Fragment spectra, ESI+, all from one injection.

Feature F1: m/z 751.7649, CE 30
81.0696: 0.071 (C6H9+)
88.1120: 1.000 (C5H14N+)
89.1155: 0.112
109.1010: 0.048 (C8H13+)
121.1012: 0.041 (C9H13+)
205.7762: 0.051
451.3764: 0.062
452.3791: 0.061
479.4141: 0.058
480.4134: 0.099
576.5120: 0.109
658.2485: 0.044
-> A weak lead: Cer 48:1;O2, C48H95NO3, [M+NH4]+. Estimated probability 0.51. The spectrum may be mixed. tR 19.6 min.

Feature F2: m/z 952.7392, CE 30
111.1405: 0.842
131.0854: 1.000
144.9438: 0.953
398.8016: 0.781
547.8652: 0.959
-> Tentative composition C62H98NO6+. This scan alone may not settle the call. Some main peaks are unassigned, so the spectrum may be mixed. tR 19.6 min.

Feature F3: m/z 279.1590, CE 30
69.0953: 0.049
77.3259: 0.056
88.2585: 0.051
126.5938: 0.056
149.0232: 1.000 (C8H5O3+ loss of C8H18O)
-> Composition C16H23O4+; not identified further. Class: Benzene and substituted derivatives. This scan alone may not settle the call. Estimated probability 0.98. tR 19.6 min.
Chance of each structure for C16H22O4 [M+H]+: Dibutyl phthalate, CCCCOC(=O)c1ccccc1C(=O)OCCCC, p=29%; Diisobutyl phthalate, CC(C)COC(=O)c1ccccc1C(=O)OCC(C)C, p=6%; Octyl hydrogen phthalate, CCCCCCCCOC(=O)c1ccccc1C(=O)O, p=5%; none of these, p=60%

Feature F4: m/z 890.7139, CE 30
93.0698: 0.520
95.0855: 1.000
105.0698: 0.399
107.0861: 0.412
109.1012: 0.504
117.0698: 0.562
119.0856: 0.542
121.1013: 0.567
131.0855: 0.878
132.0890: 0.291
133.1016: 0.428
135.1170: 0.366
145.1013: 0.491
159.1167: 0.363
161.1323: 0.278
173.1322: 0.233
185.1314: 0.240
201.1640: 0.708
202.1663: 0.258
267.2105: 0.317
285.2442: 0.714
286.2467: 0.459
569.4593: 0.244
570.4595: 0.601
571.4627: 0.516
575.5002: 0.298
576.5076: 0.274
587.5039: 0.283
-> Tentative composition C57H94NO6+. The selected precursor is its M+2 isotope peak. Estimated probability 0.80. tR 19.6 min.

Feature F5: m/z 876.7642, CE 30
93.0699: 0.516 (C7H9+)
95.0854: 0.632 (C7H11+)
97.1011: 0.216 (C7H13+)
105.0697: 0.541 (C8H9+)
107.0853: 0.460 (C8H11+)
109.1010: 0.470 (C8H13+)
117.0699: 0.514 (C9H9+)
119.0854: 0.664 (C9H11+)
121.1007: 0.566 (C9H13+)
123.1170: 0.263 (C9H15+)
129.0703: 0.196 (C10H9+)
131.0851: 0.581 (C10H11+)
133.1011: 0.594 (C10H13+)
135.1167: 0.358 (C10H15+)
145.1011: 0.437 (C11H13+)
147.1172: 0.249 (C11H15+)
159.1168: 0.368 (C12H15+)
161.1322: 0.540 (C12H17+)
173.1320: 0.345 (C13H17+)
175.1486: 0.242 (C13H19+)
185.1327: 0.225 (C14H17+)
187.1488: 0.206
201.1640: 0.543 (C15H21+)
267.2104: 0.181 (C20H27+)
299.2578: 0.464 (C18H35O3+)
557.4562: 1.000
563.5052: 0.353
583.4735: 0.477
-> Composition C54H102NO7+; not identified further. Class: Glycerolipids. This scan alone may not settle the call. Estimated probability 0.96. The spectrum may be mixed. tR 19.6 min.

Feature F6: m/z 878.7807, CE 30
95.0855: 0.811 (C7H11+)
97.1009: 0.332 (C7H13+)
107.0853: 0.388 (C8H11+)
108.0884: 0.266
109.1012: 0.560 (C8H13+)
111.1172: 0.331 (C8H15+)
117.0696: 0.335 (C9H9+)
119.0856: 0.321 (C9H11+)
121.1012: 0.507 (C9H13+)
123.1167: 0.408 (C9H15+)
131.0858: 0.272 (C10H11+)
133.1017: 0.367 (C10H13+)
135.1170: 0.511 (C10H15+)
159.1168: 0.253 (C12H15+)
161.1321: 0.384 (C12H17+)
547.4723: 0.457 (C35H63O4+)
558.4584: 0.416
559.4622: 0.457
561.4888: 0.909
563.5069: 0.880
564.5133: 0.258
575.5020: 1.000 (C37H67O4+)
587.5067: 0.568
589.5226: 0.800
-> Tentative composition C54H104NO7+. tR 19.6 min.

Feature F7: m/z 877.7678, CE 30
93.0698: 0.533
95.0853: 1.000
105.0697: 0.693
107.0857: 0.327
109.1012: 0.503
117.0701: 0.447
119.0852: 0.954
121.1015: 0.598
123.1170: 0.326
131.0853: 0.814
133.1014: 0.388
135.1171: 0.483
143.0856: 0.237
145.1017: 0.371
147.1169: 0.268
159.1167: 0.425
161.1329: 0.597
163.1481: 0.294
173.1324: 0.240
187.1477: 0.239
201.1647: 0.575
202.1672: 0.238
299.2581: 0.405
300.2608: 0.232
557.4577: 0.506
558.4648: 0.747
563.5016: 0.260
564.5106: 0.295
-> Tentative composition C54H102NO7+. The spectrum may be mixed. tR 19.6 min.

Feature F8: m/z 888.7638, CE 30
93.0697: 0.448 (C7H9+)
95.0853: 0.680 (C7H11+)
105.0698: 0.385 (C8H9+)
107.0852: 0.274 (C8H11+)
109.1008: 0.370 (C8H13+)
117.0697: 0.523 (C9H9+)
119.0852: 0.620 (C9H11+)
121.1008: 0.378 (C9H13+)
129.0697: 0.238 (C10H9+)
131.0853: 0.776 (C10H11+)
133.1009: 0.436 (C10H13+)
135.1161: 0.256 (C10H15+)
143.0853: 0.222 (C11H11+)
145.1010: 0.523 (C11H13+)
147.1166: 0.266 (C11H15+)
159.1167: 0.466 (C12H15+)
161.1319: 0.191 (C12H17+)
173.1324: 0.337 (C13H17+)
185.1323: 0.208 (C14H17+)
187.1479: 0.190 (C14H19+)
197.1328: 0.169 (C15H17+)
199.1476: 0.183 (C15H19+)
201.1638: 0.741 (C15H21+)
267.2110: 0.278 (C20H27+)
285.2451: 0.908 (C20H31N+•)
569.4558: 1.000
575.5035: 0.269 (C37H67O4+)
603.4960: 0.176 (C38H67O5+)
-> Tentative composition C55H102NO7+. Estimated probability 0.53. The spectrum may be mixed. tR 19.6 min.

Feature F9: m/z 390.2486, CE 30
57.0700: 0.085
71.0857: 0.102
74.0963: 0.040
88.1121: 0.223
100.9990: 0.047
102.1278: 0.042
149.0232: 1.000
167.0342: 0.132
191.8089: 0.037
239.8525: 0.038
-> Fragments with one fitting formula: 88.1121 C5H14N+, 71.0857 C5H11+, 57.0700 C4H9+. tR 19.6 min.

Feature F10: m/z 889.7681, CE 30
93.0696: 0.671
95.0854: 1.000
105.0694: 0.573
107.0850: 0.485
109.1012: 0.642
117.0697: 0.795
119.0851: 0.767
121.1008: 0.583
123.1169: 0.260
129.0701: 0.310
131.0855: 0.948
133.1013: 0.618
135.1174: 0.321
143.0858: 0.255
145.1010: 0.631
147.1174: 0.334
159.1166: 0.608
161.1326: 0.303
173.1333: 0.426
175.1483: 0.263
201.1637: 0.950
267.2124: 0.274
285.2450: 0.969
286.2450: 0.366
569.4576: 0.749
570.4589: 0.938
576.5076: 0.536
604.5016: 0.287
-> Tentative composition C55H102NO7+. Class: Glycerolipids. The selected precursor is its M+1 isotope peak. Estimated probability 0.86. The spectrum may be mixed. tR 19.6 min.

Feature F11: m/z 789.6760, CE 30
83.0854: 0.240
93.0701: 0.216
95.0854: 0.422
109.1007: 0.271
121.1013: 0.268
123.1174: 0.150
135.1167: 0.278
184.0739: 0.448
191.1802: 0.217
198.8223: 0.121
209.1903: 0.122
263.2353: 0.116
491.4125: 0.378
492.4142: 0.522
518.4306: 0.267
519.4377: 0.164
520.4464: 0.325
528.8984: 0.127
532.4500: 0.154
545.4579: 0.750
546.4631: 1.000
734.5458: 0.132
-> Fragments with one fitting formula: 135.1167 C10H15+, 121.1013 C9H13+, 109.1007 C8H13+, 95.0854 C7H11+, 93.0701 C7H9+, 83.0854 C6H11+. tR 19.6 min.

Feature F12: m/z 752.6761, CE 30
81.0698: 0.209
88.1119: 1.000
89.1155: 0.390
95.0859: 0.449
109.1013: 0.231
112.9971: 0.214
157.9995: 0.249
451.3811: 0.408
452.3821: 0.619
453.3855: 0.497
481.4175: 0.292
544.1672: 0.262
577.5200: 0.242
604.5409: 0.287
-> Composition C46H90NO6+; not identified further. This scan alone may not settle the call. tR 19.6 min.

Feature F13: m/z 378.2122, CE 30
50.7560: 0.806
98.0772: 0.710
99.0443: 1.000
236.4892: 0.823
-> Tentative composition C17H32NO8+. This scan alone may not settle the call. Some main peaks are unassigned, so the spectrum may be mixed. tR 19.6 min.

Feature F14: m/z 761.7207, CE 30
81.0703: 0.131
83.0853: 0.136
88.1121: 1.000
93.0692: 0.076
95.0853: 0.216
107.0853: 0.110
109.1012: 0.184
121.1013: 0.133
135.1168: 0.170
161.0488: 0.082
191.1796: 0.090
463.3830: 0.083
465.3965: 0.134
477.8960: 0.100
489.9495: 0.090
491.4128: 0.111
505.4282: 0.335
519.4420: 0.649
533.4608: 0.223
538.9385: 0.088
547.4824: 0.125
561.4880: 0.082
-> Fragments with one fitting formula: 135.1168 C10H15+, 121.1013 C9H13+, 109.1012 C8H13+, 107.0853 C8H11+, 95.0853 C7H11+, 93.0692 C7H9+, 88.1121 C5H14N+, 83.0853 C6H11+. tR 19.6 min.

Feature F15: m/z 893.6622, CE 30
95.0853: 0.389 (C7H11+)
97.1014: 0.405 (C7H13+)
109.1017: 0.464 (C8H13+)
247.1310: 0.317
252.7787: 0.361
311.9624: 0.359
591.4368: 0.774 (C37H60NaO4+)
624.9978: 0.369
625.4793: 1.000 (C38H66NaO5+)
629.0519: 0.424
-> Tentative composition C57H90NaO6+. The spectrum may be mixed. tR 19.6 min.

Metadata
Instrument: Thermo Orbitrap ID-X Tribrid
Run type: pooled QC
Method: positive mode lipidomics, C18
Sample: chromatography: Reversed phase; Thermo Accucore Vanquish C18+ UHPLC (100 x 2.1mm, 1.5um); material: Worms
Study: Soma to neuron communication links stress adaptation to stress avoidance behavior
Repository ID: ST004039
